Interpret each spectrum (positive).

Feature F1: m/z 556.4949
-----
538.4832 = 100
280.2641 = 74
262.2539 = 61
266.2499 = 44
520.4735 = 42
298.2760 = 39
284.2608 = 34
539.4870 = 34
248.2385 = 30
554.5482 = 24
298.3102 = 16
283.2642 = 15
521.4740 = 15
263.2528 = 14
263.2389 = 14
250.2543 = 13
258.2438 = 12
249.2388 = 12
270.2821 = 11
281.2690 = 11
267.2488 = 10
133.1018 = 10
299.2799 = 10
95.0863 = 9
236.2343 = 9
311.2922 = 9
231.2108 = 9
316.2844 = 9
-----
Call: Tentative composition C33H66NO5+. Class: Sphingolipids. Retention 602 s.
Peak formulas, by exact mass: 95.0863 C7H11+; 133.1018 C10H13+; 248.2385 C17H30N+; 250.2543 C17H32N+; 258.2438 C15H32NO2+; 262.2539 C18H32N+; 263.2389 C18H31O+; 266.2499 C17H32NO+; 270.2821 C17H36NO+; 280.2641 C18H34NO+; 283.2642 C18H35O2+; 284.2608 C17H34NO2+; 298.2760 C18H36NO2+; 520.4735 C33H62NO3+ (loss of 2 H2O)

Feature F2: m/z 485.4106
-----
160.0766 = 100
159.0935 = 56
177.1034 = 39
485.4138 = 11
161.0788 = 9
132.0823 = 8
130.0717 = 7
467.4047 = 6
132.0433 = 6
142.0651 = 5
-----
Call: Likely N-[2-(5-hydroxy-1H-indol-3-yl)ethyl]henicosanamide, CCCCCCCCCCCCCCCCCCCCC(=O)NCCc1c[nH]c2ccc(O)cc12 or a close isomer (C31H52N2O2, [M+H]+). Retention 620 s.
Possible structures for C31H52N2O2 [M+H]+ (probability): N-[2-(5-hydroxy-1H-indol-3-yl)ethyl]henicosanamide, CCCCCCCCCCCCCCCCCCCCC(=O)NCCc1c[nH]c2ccc(O)cc12, p=76%; not listed, p=24%
Peak formulas, by exact mass: 132.0823 C9H10N+; 159.0935 C10H11N2+; 160.0766 C10H10NO+; 177.1034 C10H13N2O+; 467.4047 C31H51N2O+ (loss of H2O); 485.4138 C31H53N2O2+ precursor

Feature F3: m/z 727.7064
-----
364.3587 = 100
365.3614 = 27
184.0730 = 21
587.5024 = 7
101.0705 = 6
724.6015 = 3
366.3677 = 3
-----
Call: The ion at 364.3587 would be the monomer if this is a proton-bound dimer. Ranked ion formulas (unconfirmed): C48H91N2O2+ (score 0.14, explains 35%). Retention 586 s.

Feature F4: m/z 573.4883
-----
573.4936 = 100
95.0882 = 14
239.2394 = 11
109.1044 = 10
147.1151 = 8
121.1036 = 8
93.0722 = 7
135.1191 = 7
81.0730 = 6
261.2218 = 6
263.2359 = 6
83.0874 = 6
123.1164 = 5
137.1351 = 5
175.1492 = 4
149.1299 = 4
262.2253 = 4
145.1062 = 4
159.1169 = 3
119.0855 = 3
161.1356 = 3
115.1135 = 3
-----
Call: Tentative composition C37H65O4+. Retention 598 s.

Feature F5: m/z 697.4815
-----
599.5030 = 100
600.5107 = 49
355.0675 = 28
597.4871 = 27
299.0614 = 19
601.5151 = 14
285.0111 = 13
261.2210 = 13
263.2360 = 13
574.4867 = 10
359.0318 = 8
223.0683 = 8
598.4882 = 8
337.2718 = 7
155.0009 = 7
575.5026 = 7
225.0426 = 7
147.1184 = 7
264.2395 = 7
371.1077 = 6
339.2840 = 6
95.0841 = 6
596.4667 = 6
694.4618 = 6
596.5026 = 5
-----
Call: The ion is C39H70O8P+. Retention 601 s.

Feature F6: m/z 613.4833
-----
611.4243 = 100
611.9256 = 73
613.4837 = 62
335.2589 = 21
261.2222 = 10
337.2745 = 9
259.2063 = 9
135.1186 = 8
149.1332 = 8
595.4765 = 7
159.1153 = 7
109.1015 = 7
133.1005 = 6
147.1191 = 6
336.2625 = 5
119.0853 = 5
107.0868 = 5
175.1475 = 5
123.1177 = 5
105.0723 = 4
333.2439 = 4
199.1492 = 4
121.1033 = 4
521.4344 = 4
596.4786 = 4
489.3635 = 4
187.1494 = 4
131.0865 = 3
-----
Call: Tentative composition C39H65O5+. Some main peaks are unassigned, so the spectrum may be mixed. Retention 609 s.

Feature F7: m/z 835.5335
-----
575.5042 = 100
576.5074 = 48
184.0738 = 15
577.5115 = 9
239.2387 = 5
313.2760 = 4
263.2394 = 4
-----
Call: The ion is C43H80O13P+. Retention 579 s.

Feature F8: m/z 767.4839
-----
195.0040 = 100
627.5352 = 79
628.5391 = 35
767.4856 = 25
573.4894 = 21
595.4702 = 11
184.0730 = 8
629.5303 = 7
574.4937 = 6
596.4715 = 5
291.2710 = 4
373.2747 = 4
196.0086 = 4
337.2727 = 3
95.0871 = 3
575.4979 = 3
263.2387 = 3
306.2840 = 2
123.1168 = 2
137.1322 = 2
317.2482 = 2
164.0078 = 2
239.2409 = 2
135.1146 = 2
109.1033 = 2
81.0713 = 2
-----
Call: Ion C40H73NaO10P+, likely [M+Na]+ of C40H73O10P; structure open. Class: Glycerophospholipids. Retention 600 s.
Peak formulas, by exact mass: 195.0040 C3H9NaO6P+; 291.2710 C20H35O+; 627.5352 C39H72NaO4+ (loss of CHO6P); 767.4856 C40H73NaO10P+ precursor

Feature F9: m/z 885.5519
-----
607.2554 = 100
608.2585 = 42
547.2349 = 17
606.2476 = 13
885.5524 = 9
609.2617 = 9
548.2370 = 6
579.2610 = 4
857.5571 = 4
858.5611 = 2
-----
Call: Tentative composition C45H83NaO13P+. A better scan would help confirm this. Retention 607 s.

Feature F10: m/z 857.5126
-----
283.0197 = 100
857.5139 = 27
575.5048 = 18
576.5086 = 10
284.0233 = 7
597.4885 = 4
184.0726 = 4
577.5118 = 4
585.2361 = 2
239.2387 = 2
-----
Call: Ion C43H79NaO13P+, likely [M+Na]+ of C43H79O13P; structure open. Class: Glycerophospholipids. A better scan would help confirm this. Retention 587 s.
Peak formulas, by exact mass: 283.0197 C6H13NaO9P+; 857.5139 C43H79NaO13P+ precursor

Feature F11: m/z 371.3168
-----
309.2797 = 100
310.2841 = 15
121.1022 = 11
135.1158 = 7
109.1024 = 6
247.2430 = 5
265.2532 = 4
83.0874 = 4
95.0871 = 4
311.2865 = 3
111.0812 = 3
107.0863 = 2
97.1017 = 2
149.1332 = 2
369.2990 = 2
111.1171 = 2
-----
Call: [M+H]+ of C22H42O4; a weak lead is 2-(2-hydroxyethoxy)ethyl (Z)-octadec-9-enoate, CCCCCCCCC=CCCCCCCCC(=O)OCCOCCO or something close to it. Retention 551 s.
Possible structures for C22H42O4 [M+H]+ (probability): 2-(2-hydroxyethoxy)ethyl (Z)-octadec-9-enoate, CCCCCCCCC=CCCCCCCCC(=O)OCCOCCO, p=56%; not listed, p=44%
Peak formulas, by exact mass: 109.1024 C8H13+; 121.1022 C9H13+; 309.2797 C20H37O2+ (loss of C2H6O2)

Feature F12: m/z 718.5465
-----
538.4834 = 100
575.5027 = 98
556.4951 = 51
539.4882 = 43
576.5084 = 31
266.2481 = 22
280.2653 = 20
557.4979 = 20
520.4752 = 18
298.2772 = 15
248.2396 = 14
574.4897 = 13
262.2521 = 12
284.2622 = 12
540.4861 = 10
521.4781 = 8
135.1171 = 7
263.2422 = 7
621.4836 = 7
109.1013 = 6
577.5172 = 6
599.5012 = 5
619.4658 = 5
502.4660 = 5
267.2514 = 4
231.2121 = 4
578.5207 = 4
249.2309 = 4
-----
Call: The ion is C39H76NO10+. Retention 562 s.

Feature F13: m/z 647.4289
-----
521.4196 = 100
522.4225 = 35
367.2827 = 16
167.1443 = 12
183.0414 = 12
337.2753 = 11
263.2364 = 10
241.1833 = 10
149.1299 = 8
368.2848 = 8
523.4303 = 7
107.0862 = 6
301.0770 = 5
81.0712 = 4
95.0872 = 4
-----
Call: Small ions: 107.0862 C8H11+. Ranked ion formulas (unconfirmed): C36H59N2O8+ (score 0.10, explains 100%). Retention 537 s.

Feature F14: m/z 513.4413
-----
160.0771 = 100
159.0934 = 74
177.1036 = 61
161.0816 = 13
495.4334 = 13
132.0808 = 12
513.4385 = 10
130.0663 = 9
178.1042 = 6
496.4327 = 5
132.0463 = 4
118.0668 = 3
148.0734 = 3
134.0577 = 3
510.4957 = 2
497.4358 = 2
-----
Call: Likely N-[2-(5-hydroxy-1H-indol-3-yl)ethyl]tricosanamide, CCCCCCCCCCCCCCCCCCCCCCC(=O)NCCc1c[nH]c2ccc(O)cc12 or a close isomer (C33H56N2O2, [M+H]+). Class: Indoles and derivatives. Retention 654 s.
Possible structures for C33H56N2O2 [M+H]+ (probability): N-[2-(5-hydroxy-1H-indol-3-yl)ethyl]tricosanamide, CCCCCCCCCCCCCCCCCCCCCCC(=O)NCCc1c[nH]c2ccc(O)cc12, p=73%; not listed, p=27%
Peak formulas, by exact mass: 130.0663 C9H8N+; 132.0463 C8H6NO+; 159.0934 C10H11N2+; 160.0771 C10H10NO+; 177.1036 C10H13N2O+; 495.4334 C33H55N2O+ (loss of H2O)

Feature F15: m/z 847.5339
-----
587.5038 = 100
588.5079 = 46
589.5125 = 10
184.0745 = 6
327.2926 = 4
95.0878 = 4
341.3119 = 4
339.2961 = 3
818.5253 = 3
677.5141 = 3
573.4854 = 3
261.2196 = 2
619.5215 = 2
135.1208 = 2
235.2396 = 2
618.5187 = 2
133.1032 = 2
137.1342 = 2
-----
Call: Tentative composition C44H80O13P+. Retention 555 s.

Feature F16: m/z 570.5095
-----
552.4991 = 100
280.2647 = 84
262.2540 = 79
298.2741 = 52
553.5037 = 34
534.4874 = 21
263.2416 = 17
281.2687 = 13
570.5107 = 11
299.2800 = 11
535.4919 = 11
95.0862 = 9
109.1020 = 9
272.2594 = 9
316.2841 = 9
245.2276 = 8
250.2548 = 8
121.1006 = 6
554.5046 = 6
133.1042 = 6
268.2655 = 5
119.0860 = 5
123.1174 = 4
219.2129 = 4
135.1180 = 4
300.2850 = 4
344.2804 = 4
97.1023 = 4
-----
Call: Small ions: 119.0860 C9H11+, 109.1020 C8H13+, 95.0862 C7H11+. Retention 615 s.

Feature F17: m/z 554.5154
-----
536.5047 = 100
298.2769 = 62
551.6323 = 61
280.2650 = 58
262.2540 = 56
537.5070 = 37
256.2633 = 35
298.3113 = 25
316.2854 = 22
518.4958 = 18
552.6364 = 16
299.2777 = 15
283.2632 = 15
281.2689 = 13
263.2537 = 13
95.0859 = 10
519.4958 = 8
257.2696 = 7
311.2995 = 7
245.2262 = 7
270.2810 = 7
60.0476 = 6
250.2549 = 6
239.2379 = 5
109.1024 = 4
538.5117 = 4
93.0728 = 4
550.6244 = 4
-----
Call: A weak lead: Cer 34:1;O3, C34H67NO4, [M+H]+. Retention 637 s.
Peak formulas, by exact mass: 95.0859 C7H11+; 109.1024 C8H13+; 239.2379 C16H31O+; 250.2549 C17H32N+; 262.2540 C18H32N+; 270.2810 C17H36NO+; 280.2650 C18H34NO+; 298.2769 C18H36NO2+; 298.3113 C19H40NO+; 316.2854 C18H38NO3+; 518.4958 C34H64NO2+ (loss of 2 H2O); 536.5047 C34H66NO3+ (loss of H2O)

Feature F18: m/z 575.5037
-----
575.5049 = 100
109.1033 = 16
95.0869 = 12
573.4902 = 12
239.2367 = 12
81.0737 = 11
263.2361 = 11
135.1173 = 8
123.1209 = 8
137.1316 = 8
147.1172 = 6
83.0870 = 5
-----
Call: Tentative composition C37H67O4+. The call may need more than this one scan. Retention 581 s.

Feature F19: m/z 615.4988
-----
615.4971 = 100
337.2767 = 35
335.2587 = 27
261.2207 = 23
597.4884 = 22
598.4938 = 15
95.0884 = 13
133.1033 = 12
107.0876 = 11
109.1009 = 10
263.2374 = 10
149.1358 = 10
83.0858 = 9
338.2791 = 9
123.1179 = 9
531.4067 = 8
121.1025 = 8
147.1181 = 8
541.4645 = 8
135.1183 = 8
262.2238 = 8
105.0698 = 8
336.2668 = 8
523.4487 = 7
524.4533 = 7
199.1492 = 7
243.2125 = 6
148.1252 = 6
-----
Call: Small ions: 147.1181 C11H15+, 135.1183 C10H15+, 123.1179 C9H15+, 121.1025 C9H13+, 105.0698 C8H9+, 83.0858 C6H11+. Retention 594 s.

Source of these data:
Source given for the study: food metagenome
Mass spectrometer: maXis
Method: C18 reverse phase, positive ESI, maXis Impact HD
Food source: plant
Material: fennel
Extract: ethanol-water (19:1)
Dataset: GFOP - Food - Italy - Italy plate2
Tags: food, Italy
MassIVE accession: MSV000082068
